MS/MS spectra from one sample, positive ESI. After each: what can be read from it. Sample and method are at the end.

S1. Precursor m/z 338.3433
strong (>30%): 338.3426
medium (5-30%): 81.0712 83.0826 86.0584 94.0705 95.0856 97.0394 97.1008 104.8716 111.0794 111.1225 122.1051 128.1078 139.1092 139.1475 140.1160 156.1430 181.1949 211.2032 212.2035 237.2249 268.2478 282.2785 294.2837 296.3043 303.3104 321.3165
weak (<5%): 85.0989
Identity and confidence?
Tentatively the lipid FA 22:1 amide (C22H43NO, [M+H]+). tR 495 s.

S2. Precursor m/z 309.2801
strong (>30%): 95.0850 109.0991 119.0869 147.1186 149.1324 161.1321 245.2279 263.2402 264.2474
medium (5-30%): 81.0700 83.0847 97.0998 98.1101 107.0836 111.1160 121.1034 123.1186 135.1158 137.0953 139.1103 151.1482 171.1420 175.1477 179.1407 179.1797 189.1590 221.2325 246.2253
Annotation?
Composition C20H37O2+; not identified further. This scan alone may not settle the call. tR 497 s.

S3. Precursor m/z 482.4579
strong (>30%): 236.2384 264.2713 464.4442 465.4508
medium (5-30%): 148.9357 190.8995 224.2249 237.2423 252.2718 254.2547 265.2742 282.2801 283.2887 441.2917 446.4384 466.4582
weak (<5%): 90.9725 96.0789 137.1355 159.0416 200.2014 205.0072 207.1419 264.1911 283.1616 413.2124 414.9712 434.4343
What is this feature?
Tentatively the lipid Cer 30:1;O2 (C30H59NO3, [M+H]+). tR 521 s.
Assigned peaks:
- 236.2384 C16H30N+
- 282.2801 C18H36NO+
- 434.4343 C29H56NO+ (loss of CH4O2)
- 446.4384 C30H56NO+ (loss of 2 H2O)
- 464.4442 C30H58NO2+ (loss of H2O)

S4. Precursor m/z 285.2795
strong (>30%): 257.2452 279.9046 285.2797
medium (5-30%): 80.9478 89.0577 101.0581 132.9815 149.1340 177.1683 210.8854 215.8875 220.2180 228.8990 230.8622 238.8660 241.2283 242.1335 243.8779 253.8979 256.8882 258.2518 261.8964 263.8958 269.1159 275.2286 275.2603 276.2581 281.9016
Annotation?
Ion formula probably C18H37O2+. tR 517 s.

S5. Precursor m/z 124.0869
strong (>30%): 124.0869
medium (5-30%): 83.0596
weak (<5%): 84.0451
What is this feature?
Composition C6H10N3+; not identified further. Class: Diazines. This scan alone may not settle the call. tR 491 s.
Assigned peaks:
- 83.0596 C4H7N2+ (loss of C2H3N)
- 124.0869 precursor

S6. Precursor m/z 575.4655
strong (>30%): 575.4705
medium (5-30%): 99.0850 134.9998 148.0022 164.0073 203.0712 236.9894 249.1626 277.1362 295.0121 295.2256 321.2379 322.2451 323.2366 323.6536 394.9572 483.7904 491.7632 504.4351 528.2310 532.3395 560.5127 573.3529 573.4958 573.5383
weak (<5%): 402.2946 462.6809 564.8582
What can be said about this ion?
No annotation. tR 520 s.

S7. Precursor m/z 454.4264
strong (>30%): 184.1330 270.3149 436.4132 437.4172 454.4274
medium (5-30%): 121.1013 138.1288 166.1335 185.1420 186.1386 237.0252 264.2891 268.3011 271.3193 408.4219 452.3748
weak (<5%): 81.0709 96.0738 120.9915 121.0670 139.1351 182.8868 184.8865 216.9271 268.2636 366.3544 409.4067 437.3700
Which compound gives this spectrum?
Tentatively 10-(octadecylamino)-10-oxodecanoic acid, CCCCCCCCCCCCCCCCCCNC(=O)CCCCCCCCC(=O)O or a related isomer (C28H55NO3, [M+H]+). tR 494 s.
Assigned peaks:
- 81.0709 C6H9+
- 121.1013 C9H13+
- 138.1288 C9H16N+
- 184.1330 C10H18NO2+
- 268.3011 C18H38N+
- 270.3149 C18H40N+
- 408.4219 C27H54NO+ (loss of CH2O2)
- 436.4132 C28H54NO2+ (loss of H2O)
- 454.4274 precursor
Structure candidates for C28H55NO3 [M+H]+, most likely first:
- 10-(octadecylamino)-10-oxodecanoic acid, CCCCCCCCCCCCCCCCCCNC(=O)CCCCCCCCC(=O)O (0.63)
- not listed (0.37)

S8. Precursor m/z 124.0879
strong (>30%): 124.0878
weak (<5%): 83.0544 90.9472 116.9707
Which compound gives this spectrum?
Ion formula probably C6H10N3+. tR 505 s.

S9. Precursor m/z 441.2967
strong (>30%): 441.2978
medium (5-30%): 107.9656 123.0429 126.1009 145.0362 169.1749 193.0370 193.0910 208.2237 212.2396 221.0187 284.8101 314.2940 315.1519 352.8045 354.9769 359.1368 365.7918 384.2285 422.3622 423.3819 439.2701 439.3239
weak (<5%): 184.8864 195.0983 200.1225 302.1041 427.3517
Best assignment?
Ion formula probably C26H42NaO4+. Another ion of the same compound would help confirm this. tR 514 s.

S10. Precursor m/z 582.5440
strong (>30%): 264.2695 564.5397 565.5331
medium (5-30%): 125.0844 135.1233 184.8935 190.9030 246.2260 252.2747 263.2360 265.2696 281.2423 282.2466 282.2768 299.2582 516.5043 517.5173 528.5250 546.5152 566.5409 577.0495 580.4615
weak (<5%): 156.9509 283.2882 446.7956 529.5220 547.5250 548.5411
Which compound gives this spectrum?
Composition C36H72NO4+; not identified further. This scan alone may not settle the call. tR 522 s.

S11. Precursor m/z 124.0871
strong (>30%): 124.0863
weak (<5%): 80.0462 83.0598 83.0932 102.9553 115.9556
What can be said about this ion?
Ion formula probably C6H10N3+. tR 507 s.

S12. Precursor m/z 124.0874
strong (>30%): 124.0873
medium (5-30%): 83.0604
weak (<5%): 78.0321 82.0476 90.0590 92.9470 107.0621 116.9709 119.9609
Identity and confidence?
Composition C6H10N3+; not identified further. tR 501 s.

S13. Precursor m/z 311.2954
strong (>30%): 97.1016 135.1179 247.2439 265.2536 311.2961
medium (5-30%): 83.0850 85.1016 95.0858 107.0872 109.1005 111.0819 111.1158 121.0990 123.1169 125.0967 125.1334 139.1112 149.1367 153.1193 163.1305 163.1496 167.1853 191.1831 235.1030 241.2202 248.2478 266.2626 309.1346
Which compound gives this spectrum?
Composition C20H39O2+; not identified further. tR 520 s.

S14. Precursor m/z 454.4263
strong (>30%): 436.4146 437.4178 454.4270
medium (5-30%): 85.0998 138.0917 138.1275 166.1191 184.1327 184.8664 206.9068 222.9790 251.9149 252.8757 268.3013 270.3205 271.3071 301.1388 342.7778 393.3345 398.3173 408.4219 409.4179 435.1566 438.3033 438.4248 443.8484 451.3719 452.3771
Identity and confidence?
Composition C28H56NO3+; not identified further. This scan alone may not settle the call. tR 495 s.
Assigned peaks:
- 138.0917 C8H12NO+
- 138.1275 C9H16N+
- 184.1327 C10H18NO2+
- 268.3013 C18H38N+
- 408.4219 C27H54NO+ (loss of CH2O2)
- 436.4146 C28H54NO2+ (loss of H2O)
- 454.4270 precursor
Structure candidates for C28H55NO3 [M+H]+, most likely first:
- 10-(octadecylamino)-10-oxodecanoic acid, CCCCCCCCCCCCCCCCCCNC(=O)CCCCCCCCC(=O)O (0.12)
- not listed (0.88)

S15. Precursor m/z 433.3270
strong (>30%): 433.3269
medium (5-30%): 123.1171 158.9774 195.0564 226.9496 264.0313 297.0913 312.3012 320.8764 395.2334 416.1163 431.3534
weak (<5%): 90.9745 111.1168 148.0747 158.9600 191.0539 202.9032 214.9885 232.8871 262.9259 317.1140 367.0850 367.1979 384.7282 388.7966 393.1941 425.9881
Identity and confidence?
By mass alone: 123.1171 C9H15+, 111.1168 C8H15+. tR 515 s.

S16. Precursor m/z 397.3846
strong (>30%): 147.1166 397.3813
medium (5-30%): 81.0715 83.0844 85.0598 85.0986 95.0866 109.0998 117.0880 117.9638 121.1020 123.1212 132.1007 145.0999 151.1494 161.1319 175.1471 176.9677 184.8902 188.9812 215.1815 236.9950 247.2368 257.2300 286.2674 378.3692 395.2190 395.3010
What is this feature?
Ion formula probably C29H49+. tR 491 s.

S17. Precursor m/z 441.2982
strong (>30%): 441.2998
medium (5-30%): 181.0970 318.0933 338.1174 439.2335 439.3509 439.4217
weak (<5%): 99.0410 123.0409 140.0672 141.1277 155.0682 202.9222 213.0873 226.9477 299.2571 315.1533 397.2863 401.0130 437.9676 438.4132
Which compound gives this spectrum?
Ion formula probably C26H42NaO4+. Another ion of the same compound would help confirm this. tR 513 s.

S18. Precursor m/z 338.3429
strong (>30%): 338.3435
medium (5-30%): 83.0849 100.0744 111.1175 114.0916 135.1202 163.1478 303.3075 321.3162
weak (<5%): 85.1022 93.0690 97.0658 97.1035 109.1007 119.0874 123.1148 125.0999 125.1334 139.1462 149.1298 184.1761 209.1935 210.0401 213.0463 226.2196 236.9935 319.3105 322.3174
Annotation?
C22H44NO+; most likely C22H43NO as [M+H]+. No structure assigned. tR 497 s.

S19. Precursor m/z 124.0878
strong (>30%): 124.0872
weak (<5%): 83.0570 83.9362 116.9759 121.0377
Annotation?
Composition C6H10N3+; not identified further. This scan alone may not settle the call. tR 510 s.

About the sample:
Sample origin: Homo sapiens
Mass spectrometer: impact
Sample metadata: method: C18 reverse phase, ESI positive, Maxis Impact HD; material: feces; extract: ethanol-water (9:1); clinical group: healthy; time: day 18
Data set: Malawi Legume Study
MassIVE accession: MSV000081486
